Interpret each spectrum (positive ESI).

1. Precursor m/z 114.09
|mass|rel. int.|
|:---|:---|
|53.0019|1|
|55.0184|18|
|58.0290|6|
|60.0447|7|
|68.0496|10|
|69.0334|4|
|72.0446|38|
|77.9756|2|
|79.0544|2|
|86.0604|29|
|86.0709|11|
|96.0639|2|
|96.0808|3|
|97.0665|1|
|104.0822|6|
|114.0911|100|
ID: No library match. No confident formula. Fragments with one fitting formula: 86.0709 C3H8N3+, 86.0604 C4H8NO+, 72.0446 C3H6NO+, 68.0496 C4H6N+, 55.0184 C3H3O+. Eluted at 8.3 min.

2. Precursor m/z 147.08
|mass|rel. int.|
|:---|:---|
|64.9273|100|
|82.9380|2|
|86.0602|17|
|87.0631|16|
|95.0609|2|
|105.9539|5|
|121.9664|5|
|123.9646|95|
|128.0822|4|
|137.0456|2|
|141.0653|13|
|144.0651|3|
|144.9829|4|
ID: Likely inorganic or metal-containing ion. Confidence 0.80. Eluted at 8.4 min.

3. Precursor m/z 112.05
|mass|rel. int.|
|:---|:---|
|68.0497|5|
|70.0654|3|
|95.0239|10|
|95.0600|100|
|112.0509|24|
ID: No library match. No confident formula. Fragments with one fitting formula: 95.0239 C4H3N2O+, 68.0497 C4H6N+. Eluted at 8.4 min.

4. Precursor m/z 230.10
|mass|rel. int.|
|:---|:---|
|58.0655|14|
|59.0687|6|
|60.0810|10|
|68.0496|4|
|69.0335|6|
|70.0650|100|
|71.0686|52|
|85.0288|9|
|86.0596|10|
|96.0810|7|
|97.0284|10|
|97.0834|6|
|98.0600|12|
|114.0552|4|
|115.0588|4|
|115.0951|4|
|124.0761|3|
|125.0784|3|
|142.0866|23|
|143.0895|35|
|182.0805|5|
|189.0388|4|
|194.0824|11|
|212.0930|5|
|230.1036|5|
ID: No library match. No confident formula. Fragments with one fitting formula: 86.0596 C4H8NO+, 70.0650 C4H8N+, 60.0810 C3H10N+, 58.0655 C3H8N+. Eluted at 8.4 min.

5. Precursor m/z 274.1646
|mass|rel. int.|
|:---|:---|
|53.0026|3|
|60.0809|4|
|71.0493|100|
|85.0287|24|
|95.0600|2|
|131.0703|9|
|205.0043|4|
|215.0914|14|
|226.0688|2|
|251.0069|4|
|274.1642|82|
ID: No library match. No confident formula. Fragments with one fitting formula: 131.0703 C6H11O3+, 85.0287 C4H5O2+, 71.0493 C4H7O+. Eluted at 8.4 min.

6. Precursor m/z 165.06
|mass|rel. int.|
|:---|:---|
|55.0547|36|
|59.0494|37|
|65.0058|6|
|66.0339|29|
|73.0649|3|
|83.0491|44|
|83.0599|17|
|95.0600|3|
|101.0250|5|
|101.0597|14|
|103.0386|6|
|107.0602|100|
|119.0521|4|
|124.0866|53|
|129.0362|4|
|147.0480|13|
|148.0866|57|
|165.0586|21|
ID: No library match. No confident formula. Fragments with one fitting formula: 59.0494 C3H7O+, 55.0547 C4H7+. Eluted at 8.4 min.

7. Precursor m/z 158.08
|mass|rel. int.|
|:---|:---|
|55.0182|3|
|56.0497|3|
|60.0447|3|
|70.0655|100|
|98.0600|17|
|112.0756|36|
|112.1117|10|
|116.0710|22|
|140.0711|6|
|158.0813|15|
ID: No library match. No confident formula. Fragments with one fitting formula: 140.0711 C7H10NO2+, 116.0710 C5H10NO2+, 112.0756 C6H10NO+, 98.0600 C5H8NO+, 70.0655 C4H8N+. Eluted at 8.4 min.

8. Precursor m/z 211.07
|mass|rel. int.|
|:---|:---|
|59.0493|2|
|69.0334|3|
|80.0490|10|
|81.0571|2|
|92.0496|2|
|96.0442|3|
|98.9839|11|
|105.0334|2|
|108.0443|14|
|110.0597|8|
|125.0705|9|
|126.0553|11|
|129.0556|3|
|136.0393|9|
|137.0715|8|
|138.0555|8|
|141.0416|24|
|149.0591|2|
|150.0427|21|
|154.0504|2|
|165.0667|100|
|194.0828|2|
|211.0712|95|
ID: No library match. No confident formula. Fragments with one fitting formula: 138.0555 C7H8NO2+, 126.0553 C6H8NO2+, 110.0597 C6H8NO+, 108.0443 C6H6NO+, 80.0490 C5H6N+. Eluted at 8.4 min.

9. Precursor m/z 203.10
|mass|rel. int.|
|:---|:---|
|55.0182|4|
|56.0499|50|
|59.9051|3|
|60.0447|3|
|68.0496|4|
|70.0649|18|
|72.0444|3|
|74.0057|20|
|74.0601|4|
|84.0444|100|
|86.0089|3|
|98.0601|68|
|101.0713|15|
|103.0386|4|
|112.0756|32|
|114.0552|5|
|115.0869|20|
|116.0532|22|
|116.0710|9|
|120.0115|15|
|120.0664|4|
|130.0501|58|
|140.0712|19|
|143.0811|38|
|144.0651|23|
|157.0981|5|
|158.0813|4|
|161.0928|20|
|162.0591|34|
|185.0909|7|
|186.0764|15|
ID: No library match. No confident formula. Eluted at 8.4 min.

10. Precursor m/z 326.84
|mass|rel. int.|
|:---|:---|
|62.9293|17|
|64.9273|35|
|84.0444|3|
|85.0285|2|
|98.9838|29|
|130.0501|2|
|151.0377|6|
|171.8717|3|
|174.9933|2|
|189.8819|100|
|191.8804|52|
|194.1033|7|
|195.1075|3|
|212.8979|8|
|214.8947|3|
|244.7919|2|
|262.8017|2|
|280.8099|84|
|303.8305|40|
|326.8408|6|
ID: Likely inorganic or metal-containing ion. Confidence 0.80. Eluted at 8.4 min.

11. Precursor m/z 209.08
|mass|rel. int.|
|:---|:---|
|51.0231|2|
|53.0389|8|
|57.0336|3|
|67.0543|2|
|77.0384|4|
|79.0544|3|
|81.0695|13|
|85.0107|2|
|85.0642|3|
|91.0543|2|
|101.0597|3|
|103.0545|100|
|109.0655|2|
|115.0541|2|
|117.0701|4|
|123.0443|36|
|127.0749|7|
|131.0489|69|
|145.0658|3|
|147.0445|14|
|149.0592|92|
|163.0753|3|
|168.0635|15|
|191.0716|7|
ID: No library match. No confident formula. Fragments with one fitting formula: 127.0749 C7H11O2+, 123.0443 C7H7O2+, 103.0545 C8H7+, 81.0695 C6H9+, 53.0389 C4H5+. Eluted at 8.4 min.

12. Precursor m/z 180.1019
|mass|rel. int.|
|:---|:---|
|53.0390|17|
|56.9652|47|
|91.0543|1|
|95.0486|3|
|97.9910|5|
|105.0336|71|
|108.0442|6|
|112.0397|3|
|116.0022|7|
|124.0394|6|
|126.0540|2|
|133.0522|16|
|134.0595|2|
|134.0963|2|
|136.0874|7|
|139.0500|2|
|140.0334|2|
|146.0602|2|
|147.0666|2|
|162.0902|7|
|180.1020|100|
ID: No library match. No confident formula. Fragments with one fitting formula: 136.0874 C7H10N3+, 124.0394 C6H6NO2+, 108.0442 C6H6NO+, 53.0390 C4H5+. Eluted at 8.4 min.

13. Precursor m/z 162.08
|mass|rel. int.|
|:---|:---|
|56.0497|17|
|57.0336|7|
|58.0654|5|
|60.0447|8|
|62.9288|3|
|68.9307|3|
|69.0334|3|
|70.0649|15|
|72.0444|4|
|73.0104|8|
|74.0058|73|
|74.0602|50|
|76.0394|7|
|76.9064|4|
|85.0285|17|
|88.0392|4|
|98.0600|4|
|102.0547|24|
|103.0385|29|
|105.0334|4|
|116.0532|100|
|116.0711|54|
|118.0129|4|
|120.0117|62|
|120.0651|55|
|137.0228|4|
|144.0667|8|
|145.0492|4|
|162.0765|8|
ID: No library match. No confident formula. Fragments with one fitting formula: 70.0649 C4H8N+, 56.0497 C3H6N+. Eluted at 8.4 min.

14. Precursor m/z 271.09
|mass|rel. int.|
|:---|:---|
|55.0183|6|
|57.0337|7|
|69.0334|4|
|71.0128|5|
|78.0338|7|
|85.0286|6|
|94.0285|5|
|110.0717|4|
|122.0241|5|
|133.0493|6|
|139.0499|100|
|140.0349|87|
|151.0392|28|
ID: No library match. No confident formula. Fragments with one fitting formula: 85.0286 C4H5O2+, 78.0338 C5H4N+, 57.0337 C3H5O+, 55.0183 C3H3O+. Eluted at 8.4 min.

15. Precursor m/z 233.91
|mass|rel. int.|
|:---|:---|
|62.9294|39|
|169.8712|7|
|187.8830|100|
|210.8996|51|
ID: Likely inorganic or metal-containing ion. Confidence 0.80. Eluted at 8.5 min.

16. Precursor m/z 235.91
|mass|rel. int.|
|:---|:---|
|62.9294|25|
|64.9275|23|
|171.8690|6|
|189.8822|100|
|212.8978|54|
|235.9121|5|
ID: Likely inorganic or metal-containing ion. Confidence 0.80. Eluted at 8.5 min.

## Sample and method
Species: Homo sapiens
Mass spectrometer: Q Exactive
Clinical group: resistant hypertension patients
Smoking: NonSmoker
Extract: chloroform/methanol/water (1:3:1)
Method: pHILIC, Q Exactive, positive mode MS/MS
Material: urine
Project: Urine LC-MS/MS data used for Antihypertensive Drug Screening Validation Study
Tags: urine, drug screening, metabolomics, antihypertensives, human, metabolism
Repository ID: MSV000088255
